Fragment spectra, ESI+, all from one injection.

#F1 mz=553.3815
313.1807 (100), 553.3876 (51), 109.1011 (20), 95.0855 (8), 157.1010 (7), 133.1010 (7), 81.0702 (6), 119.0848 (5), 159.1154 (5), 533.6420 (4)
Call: Small ions: 157.1010 C12H13+, 133.1010 C10H13+, 109.1011 C8H13+, 95.0855 C7H11+, 81.0702 C6H9+. No confident formula. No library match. Observed at 10.5 min.

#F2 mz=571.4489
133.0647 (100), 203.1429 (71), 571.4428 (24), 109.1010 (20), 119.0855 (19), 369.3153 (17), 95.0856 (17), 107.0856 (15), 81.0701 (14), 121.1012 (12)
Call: Small ions: 121.1012 C9H13+, 119.0855 C9H11+, 109.1010 C8H13+, 107.0856 C8H11+, 95.0856 C7H11+, 81.0701 C6H9+. Tentative formulas, best first: C40H59O2+ 0.18; C35H59N2O4+ 0.13. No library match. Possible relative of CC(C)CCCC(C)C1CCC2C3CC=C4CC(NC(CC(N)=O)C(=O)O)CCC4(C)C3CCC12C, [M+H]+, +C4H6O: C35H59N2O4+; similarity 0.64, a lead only. Observed at 10.5 min.

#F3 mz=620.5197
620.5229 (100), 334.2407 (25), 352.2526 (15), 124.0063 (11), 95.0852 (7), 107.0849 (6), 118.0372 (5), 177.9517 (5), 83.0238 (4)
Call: Tentative composition C36H71NNaO5+. This ion alone may not settle the call. Observed at 10.6 min.

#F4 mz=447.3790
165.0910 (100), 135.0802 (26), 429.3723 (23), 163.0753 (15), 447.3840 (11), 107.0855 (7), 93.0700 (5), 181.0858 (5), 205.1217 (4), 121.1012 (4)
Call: Small ions: 135.0802 C9H11O+, 107.0855 C8H11+. No confident formula. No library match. Observed at 10.9 min.

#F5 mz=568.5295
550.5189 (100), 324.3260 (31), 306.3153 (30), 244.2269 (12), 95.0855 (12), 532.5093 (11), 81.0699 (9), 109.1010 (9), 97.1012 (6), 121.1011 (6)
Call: A weak lead: Cer 35:1;O3, C35H69NO4, [M+H]+. Confidence 0.57. Observed at 10.9 min.
Assigned peaks: 81.0699 C6H9+; 95.0855 C7H11+; 97.1012 C7H13+; 109.1010 C8H13+; 121.1011 C9H13+; 244.2269 C14H30NO2+; 306.3153 C21H40N+; 324.3260 C21H42NO+; 532.5093 C35H66NO2+; 550.5189 C35H68NO3+

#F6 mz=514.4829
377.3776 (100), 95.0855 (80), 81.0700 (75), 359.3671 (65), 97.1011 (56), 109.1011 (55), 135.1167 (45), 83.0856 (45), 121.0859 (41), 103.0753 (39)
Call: Tentative composition C31H64NO4+. Confidence 0.81. Observed at 10.9 min.
Assigned peaks: 81.0700 C6H9+; 83.0856 C6H11+; 95.0855 C7H11+; 97.1011 C7H13+; 103.0753 C5H11O2+; 109.1011 C8H13+; 121.0859 C5H13O3+; 135.1167 C10H15+

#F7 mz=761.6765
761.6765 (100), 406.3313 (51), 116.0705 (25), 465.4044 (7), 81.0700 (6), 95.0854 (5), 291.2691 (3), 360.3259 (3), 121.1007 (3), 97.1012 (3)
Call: Small ions: 121.1007 C9H13+, 116.0705 C5H10NO2+, 97.1012 C7H13+, 95.0854 C7H11+, 81.0700 C6H9+. No confident formula. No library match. Observed at 11.0 min.

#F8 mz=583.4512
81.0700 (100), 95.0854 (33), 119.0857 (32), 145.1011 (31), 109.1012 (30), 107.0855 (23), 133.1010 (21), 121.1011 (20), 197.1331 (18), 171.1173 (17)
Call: Tentative formulas, best first: C41H59O2+ 0.83. Assuming C41H59O2+: fragments: 197.1331 C15H17+, 171.1173 C13H15+, 145.1011 C11H13+, 133.1010 C10H13+, 121.1011 C9H13+, 119.0857 C9H11+, 109.1012 C8H13+, 107.0855 C8H11+, 95.0854 C7H11+, 81.0700 C6H9+. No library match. Observed at 11.2 min.

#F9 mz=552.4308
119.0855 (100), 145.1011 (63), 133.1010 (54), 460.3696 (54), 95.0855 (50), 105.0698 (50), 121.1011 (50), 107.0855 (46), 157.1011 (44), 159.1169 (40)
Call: Small ions: 159.1169 C12H15+, 157.1011 C12H13+, 145.1011 C11H13+, 133.1010 C10H13+, 121.1011 C9H13+, 119.0855 C9H11+, 107.0855 C8H11+, 105.0698 C8H9+, 95.0855 C7H11+. Tentative formulas, best first: C38H54N3+ 0.14. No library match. Observed at 11.2 min.

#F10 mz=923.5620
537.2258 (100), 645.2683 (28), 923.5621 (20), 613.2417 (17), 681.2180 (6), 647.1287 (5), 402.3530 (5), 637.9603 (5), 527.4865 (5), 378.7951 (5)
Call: Ion C56H76N4NaO6+, likely [M+Na]+ of C56H76N4O6; structure open. Likely class: Tetrapyrroles and derivatives. This ion alone may not settle the call. Confidence 0.83. Observed at 11.2 min.
Assigned peaks: 613.2417 C35H34N4NaO5+; 923.5621 C56H76N4NaO6+ precursor

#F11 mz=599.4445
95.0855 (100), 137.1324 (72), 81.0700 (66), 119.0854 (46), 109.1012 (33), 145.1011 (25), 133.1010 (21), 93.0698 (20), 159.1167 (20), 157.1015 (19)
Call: Small ions: 159.1167 C12H15+, 157.1015 C12H13+, 145.1011 C11H13+, 137.1324 C10H17+, 133.1010 C10H13+, 119.0854 C9H11+, 109.1012 C8H13+, 95.0855 C7H11+, 93.0698 C7H9+, 81.0700 C6H9+. Tentative formulas, best first: C41H59O3+ 0.49; C34H64O6P+ 0.25. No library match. Observed at 11.2 min.

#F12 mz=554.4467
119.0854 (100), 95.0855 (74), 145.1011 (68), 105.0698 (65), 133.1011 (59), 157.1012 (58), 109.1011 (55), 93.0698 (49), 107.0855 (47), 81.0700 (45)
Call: Small ions: 157.1012 C12H13+, 145.1011 C11H13+, 133.1011 C10H13+, 119.0854 C9H11+, 109.1011 C8H13+, 107.0855 C8H11+, 105.0698 C8H9+, 95.0855 C7H11+, 93.0698 C7H9+, 81.0700 C6H9+. Tentative formulas, best first: C38H56N3+ 0.13. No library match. Observed at 11.2 min.

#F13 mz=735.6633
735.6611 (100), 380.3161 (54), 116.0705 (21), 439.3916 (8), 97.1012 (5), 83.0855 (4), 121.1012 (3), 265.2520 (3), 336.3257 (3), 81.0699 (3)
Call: Small ions: 121.1012 C9H13+, 116.0705 C5H10NO2+, 97.1012 C7H13+, 83.0855 C6H11+, 81.0699 C6H9+. No confident formula. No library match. Observed at 11.3 min.

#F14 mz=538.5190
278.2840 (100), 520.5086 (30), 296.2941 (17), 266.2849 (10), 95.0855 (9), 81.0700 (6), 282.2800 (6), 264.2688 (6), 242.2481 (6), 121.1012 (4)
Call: A weak lead: Cer 34:1;O2, C34H67NO3, [M+H]+. Confidence 0.58. Observed at 11.3 min.
Assigned peaks: 81.0700 C6H9+; 95.0855 C7H11+; 121.1012 C9H13+; 242.2481 C15H32NO+; 264.2688 C18H34N+; 266.2849 C18H36N+; 278.2840 C19H36N+; 282.2800 C18H36NO+; 296.2941 C19H38NO+; 520.5086 C34H66NO2+

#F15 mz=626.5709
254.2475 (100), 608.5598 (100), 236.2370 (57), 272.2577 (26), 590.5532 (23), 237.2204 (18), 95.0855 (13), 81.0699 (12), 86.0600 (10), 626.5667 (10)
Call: A weak lead: Cer 38:1;O4, C38H75NO5, [M+H]+. Confidence 0.62. Observed at 11.4 min.
Assigned peaks: 81.0699 C6H9+; 86.0600 C4H8NO+; 95.0855 C7H11+; 236.2370 C16H30N+; 237.2204 C16H29O+; 254.2475 C16H32NO+; 272.2577 C16H34NO2+; 608.5598 C38H74NO4+; 626.5667 C38H76NO5+ precursor

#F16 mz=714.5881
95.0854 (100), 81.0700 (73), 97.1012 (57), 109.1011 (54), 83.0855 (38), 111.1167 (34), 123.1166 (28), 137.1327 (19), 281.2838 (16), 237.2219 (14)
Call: Tentatively 2,3-diacetyloxypropyl 12-hexadecanoyloxyoctadecanoate, CCCCCCCCCCCCCCCC(=O)OC(CCCCCC)CCCCCCCCCCC(=O)OCC(COC(C)=O)OC(C)=O or a related isomer (C41H76O8, [M+NH4]+). Confidence 0.51. Observed at 11.5 min.
Assigned peaks: 81.0700 C6H9+; 83.0855 C6H11+; 95.0854 C7H11+; 97.1012 C7H13+; 109.1011 C8H13+; 111.1167 C8H15+; 123.1166 C9H15+; 137.1327 C10H17+; 237.2219 C16H29O+; 281.2838 C19H37O+

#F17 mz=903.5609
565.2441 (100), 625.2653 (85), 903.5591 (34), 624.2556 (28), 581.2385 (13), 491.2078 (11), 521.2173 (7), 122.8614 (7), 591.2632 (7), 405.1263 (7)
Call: Tentatively C=Cc1c(C)c2cc3nc(c4c5nc(cc6[nH]c(cc1[nH]2)c(C)c6CC)C(C)=C5C(=O)OC4(O)C(=O)OC)C(CCC(=O)OCC=C(C)CCCC(C)CCCC(C)CCCC(C)C)C3C or a related isomer (C55H74N4O7, [M+H]+). A better scan would help confirm this. Confidence 0.53. Observed at 11.5 min.
Assigned peaks: 405.1263 C31H17O+; 521.2173 C31H29N4O4+; 565.2441 C33H33N4O5+; 581.2385 C33H33N4O6+; 624.2556 C35H36N4O7+•; 625.2653 C35H37N4O7+; 903.5591 C55H75N4O7+ precursor
Ranked candidates for C55H74N4O7 [M+H]+: 53% C=Cc1c(C)c2cc3nc(c4c5nc(cc6[nH]c(cc1[nH]2)c(C)c6CC)C(C)=C5C(=O)OC4(O)C(=O)OC)C(CCC(=O)OCC=C(C)CCCC(C)CCCC(C)CCCC(C)C)C3C; 47% other

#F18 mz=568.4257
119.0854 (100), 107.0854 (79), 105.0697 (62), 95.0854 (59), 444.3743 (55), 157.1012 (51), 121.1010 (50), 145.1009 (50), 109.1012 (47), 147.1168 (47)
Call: Small ions: 157.1012 C12H13+, 147.1168 C11H15+, 145.1009 C11H13+, 121.1010 C9H13+, 119.0854 C9H11+, 109.1012 C8H13+, 107.0854 C8H11+, 105.0697 C8H9+, 95.0854 C7H11+. Tentative formulas, best first: C38H54N3O+ 0.35. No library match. Observed at 11.7 min.

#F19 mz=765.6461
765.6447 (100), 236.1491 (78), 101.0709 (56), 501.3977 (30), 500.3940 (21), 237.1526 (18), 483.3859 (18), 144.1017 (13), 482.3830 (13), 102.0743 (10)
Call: Small ions: 144.1017 C7H14NO2+, 101.0709 C4H9N2O+. No confident formula. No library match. Observed at 11.8 min.

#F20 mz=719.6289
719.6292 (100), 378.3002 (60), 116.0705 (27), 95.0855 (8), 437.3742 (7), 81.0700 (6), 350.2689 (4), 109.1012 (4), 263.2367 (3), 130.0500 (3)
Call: Tentative composition C44H83N2O5+. Confidence 0.52. Observed at 11.8 min.
Assigned peaks: 81.0700 C6H9+; 95.0855 C7H11+; 109.1012 C8H13+; 116.0705 C5H10NO2+; 130.0500 C5H8NO3+; 263.2367 C18H31O+; 350.2689 C21H36NO3+; 378.3002 C23H40NO3+; 437.3742 C26H49N2O3+; 719.6292 C44H83N2O5+ precursor

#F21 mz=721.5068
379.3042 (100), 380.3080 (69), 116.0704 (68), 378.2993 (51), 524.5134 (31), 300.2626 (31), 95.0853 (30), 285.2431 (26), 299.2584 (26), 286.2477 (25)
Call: Tentative composition C44H70N2O4P+. This ion alone may not settle the call. Observed at 11.8 min.

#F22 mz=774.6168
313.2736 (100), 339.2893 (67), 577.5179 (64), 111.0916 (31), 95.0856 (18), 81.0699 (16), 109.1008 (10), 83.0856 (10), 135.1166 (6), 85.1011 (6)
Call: Small ions: 135.1166 C10H15+, 111.0916 C6H11N2+, 109.1008 C8H13+, 95.0856 C7H11+, 85.1011 C6H13+, 83.0856 C6H11+, 81.0699 C6H9+. No confident formula. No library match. Observed at 11.8 min.

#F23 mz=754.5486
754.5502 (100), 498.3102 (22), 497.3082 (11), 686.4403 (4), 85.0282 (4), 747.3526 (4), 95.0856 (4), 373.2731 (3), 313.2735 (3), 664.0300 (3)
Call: Small ions: 95.0856 C7H11+, 85.0282 C4H5O2+. No confident formula. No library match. Observed at 11.8 min.

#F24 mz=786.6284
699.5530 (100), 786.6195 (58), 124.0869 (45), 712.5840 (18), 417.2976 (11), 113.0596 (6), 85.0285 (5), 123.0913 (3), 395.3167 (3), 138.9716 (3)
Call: Small ions: 124.0869 C6H10N3+, 113.0596 C6H9O2+. No confident formula. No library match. Observed at 11.9 min.

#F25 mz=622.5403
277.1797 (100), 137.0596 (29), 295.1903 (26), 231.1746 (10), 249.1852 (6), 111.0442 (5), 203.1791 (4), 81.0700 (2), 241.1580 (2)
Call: Tentative formulas, best first: C38H72NO5+ 0.88. If right, neutral C38H68O5, [M+NH4]+. Assuming C38H72NO5+: fragments: 295.1903 C17H27O4+, 277.1797 C17H25O3+, 249.1852 C16H25O2+, 231.1746 C16H23O+, 203.1791 C15H23+, 137.0596 C8H9O2+, 111.0442 C6H7O2+. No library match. Observed at 11.9 min.

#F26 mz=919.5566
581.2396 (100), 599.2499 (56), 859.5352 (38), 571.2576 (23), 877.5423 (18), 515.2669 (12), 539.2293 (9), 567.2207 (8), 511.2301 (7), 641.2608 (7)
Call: Tentative composition C55H75N4O8+. Confidence 0.63. Observed at 12.0 min.
Assigned peaks: 539.2293 C31H31N4O5+; 571.2576 C37H35N2O4+; 581.2396 C33H33N4O6+; 599.2499 C33H35N4O7+; 641.2608 C35H37N4O8+; 859.5352 C53H71N4O6+

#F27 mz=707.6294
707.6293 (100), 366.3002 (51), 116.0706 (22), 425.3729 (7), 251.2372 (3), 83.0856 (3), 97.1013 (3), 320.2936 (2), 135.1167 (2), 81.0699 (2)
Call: Tentative formulas, best first: C43H83N2O5+ 0.64. Assuming C43H83N2O5+: assigned ions: 425.3729 C25H49N2O3+, 366.3002 C22H40NO3+, 320.2936 C21H38NO+, 251.2372 C17H31O+, 135.1167 C10H15+, 116.0706 C5H10NO2+, 97.1013 C7H13+, 83.0856 C6H11+, 81.0699 C6H9+. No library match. Observed at 12.1 min.

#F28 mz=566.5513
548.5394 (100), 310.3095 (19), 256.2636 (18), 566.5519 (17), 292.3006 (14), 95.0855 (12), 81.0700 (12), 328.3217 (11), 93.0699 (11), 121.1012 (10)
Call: Probably Cer 36:1;O2, C36H71NO3, as [M+H]+. Confidence 0.79. Observed at 12.3 min.
Assigned peaks: 81.0700 C6H9+; 93.0699 C7H9+; 95.0855 C7H11+; 121.1012 C9H13+; 256.2636 C16H34NO+; 292.3006 C20H38N+; 310.3095 C20H40NO+; 328.3217 C20H42NO2+; 548.5394 C36H70NO2+; 566.5519 C36H72NO3+ precursor

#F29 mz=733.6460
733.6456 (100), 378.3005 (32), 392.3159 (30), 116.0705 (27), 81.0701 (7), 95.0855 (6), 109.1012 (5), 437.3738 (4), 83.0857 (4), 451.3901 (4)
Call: Tentative composition C45H85N2O5+. Confidence 0.58. Observed at 12.3 min.
Assigned peaks: 81.0701 C6H9+; 83.0857 C6H11+; 95.0855 C7H11+; 109.1012 C8H13+; 116.0705 C5H10NO2+; 378.3005 C23H40NO3+; 392.3159 C24H42NO3+; 437.3738 C26H49N2O3+; 451.3901 C27H51N2O3+; 733.6456 C45H85N2O5+ precursor

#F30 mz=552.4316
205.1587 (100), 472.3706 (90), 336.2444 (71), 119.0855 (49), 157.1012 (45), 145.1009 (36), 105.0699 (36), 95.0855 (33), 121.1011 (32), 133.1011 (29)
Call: Small ions: 157.1012 C12H13+, 145.1009 C11H13+, 133.1011 C10H13+, 121.1011 C9H13+, 119.0855 C9H11+, 105.0699 C8H9+, 95.0855 C7H11+. No confident formula. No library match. Observed at 12.4 min.

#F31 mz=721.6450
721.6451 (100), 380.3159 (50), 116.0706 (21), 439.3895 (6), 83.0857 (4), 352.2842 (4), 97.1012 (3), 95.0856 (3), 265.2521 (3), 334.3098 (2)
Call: Tentative formulas, best first: C44H85N2O5+ 0.61. Assuming C44H85N2O5+: peaks explained: 439.3895 C26H51N2O3+, 380.3159 C23H42NO3+, 352.2842 C21H38NO3+, 334.3098 C22H40NO+, 265.2521 C18H33O+, 116.0706 C5H10NO2+, 97.1012 C7H13+, 95.0856 C7H11+, 83.0857 C6H11+. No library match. Observed at 12.5 min.

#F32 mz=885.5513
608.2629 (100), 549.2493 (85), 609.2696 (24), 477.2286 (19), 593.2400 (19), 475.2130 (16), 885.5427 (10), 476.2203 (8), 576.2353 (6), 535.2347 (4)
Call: Tentative composition C55H73N4O6+. The call may need more than this one scan. Confidence 0.52. Observed at 12.6 min.
Assigned peaks: 535.2347 C32H31N4O4+; 549.2493 C33H33N4O4+; 593.2400 C34H33N4O6+; 608.2629 C35H36N4O6+•; 609.2696 C35H37N4O6+; 885.5427 C55H73N4O6+ precursor
Ranked candidates for C55H72N4O6 [M+H]+: 19% C=CC1=C(C)C2=NC1=CC1=NC(=C(CC)C1=CO)C=c1[nH]c3c(c1C)C(=O)C(C(=O)OC)C=3C1=NC(=C2)C(C)C1CCC(=O)OCC=C(C)CCCC(C)CCCC(C)CCCC(C)C; 3% C=CC1=C(C)C2=NC1=CC1=NC(=CC3=NC4=C(C5=NC(=C2)C(C)C5CCC(=O)OCC=C(C)CCCC(C)CCCC(C)CCCC(C)C)C(O)(C(=O)OC)C(=O)C4=C3C)C(CC)=C1C; 78% other

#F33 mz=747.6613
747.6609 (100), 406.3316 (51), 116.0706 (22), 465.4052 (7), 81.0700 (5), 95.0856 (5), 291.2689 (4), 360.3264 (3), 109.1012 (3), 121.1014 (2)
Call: Small ions: 116.0706 C5H10NO2+, 109.1012 C8H13+, 95.0856 C7H11+, 81.0700 C6H9+. Tentative formulas, best first: C46H87N2O5+ 0.43. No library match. Observed at 12.9 min.

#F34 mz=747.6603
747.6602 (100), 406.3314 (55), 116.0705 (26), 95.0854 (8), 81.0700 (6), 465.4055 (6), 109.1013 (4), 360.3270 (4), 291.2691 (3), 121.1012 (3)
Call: Small ions: 121.1012 C9H13+, 116.0705 C5H10NO2+, 109.1013 C8H13+, 95.0854 C7H11+, 81.0700 C6H9+. Tentative formulas, best first: C46H87N2O5+ 0.44. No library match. Observed at 13.7 min.

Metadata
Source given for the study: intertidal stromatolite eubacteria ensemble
Acquired on: Q Exactive
Study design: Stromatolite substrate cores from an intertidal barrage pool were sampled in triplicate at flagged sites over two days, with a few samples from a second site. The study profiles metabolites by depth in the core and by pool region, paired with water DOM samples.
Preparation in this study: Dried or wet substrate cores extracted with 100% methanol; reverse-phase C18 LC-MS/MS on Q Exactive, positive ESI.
This injection: setting: Middle of pool; material: stromatolite substrate core; core depth: top; time: day 2; extract: methanol (100%); method: C18 reverse phase, positive ESI, Q Exactive
Dataset: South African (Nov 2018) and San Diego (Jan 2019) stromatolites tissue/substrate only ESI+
